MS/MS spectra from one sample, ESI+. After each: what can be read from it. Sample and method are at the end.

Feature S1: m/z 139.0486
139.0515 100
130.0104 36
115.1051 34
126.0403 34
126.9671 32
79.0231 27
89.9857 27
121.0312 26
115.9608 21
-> The ion is C6H7N2O2+. This scan alone may not settle the call. Some main peaks are unassigned, so the spectrum may be mixed. tR 0.9 min.

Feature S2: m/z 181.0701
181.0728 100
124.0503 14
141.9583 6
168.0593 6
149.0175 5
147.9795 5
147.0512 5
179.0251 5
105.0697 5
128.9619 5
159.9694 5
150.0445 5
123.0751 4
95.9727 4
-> Ion formula probably C7H9N4O2+. This scan alone may not settle the call. tR 1.8 min.

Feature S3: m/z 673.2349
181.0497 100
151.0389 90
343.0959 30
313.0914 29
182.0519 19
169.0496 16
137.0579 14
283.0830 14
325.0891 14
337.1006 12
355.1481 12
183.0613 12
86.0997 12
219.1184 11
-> Ion formula probably C30H41O17+. tR 3.6 min.
Peak formulas, by exact mass: m/z 355.1481 C28H19+; m/z 343.0959 C22H15O4+; m/z 313.0914 C14H17O8+; m/z 283.0830 C13H15O7+; m/z 219.1184 C17H15+; m/z 181.0497 C9H9O4+; m/z 169.0496 C8H9O4+; m/z 151.0389 C8H7O3+; m/z 137.0579 C8H9O2+

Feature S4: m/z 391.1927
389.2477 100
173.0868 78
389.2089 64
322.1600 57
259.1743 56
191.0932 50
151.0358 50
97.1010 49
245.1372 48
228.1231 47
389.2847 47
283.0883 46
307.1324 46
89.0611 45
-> Ion formula probably C18H31O9+. This scan alone may not settle the call. Some main peaks are unassigned, so the spectrum may be mixed. tR 3.8 min.

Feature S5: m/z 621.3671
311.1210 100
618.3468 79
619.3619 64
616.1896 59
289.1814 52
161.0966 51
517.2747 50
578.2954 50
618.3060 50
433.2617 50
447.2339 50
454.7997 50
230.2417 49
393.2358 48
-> Ion formula probably C28H61O10S2+. Another ion of the same compound would help confirm this. tR 5.4 min.

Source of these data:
Source: Homo sapiens
MS platform: maXis
Study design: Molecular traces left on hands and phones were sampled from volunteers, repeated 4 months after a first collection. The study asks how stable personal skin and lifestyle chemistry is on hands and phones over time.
Extract: ethanol-water (1:1)
Time: 4 months after first collection (Time2)
Method: maXis Impact, ESI positive
Material: hand skin swab
Dataset: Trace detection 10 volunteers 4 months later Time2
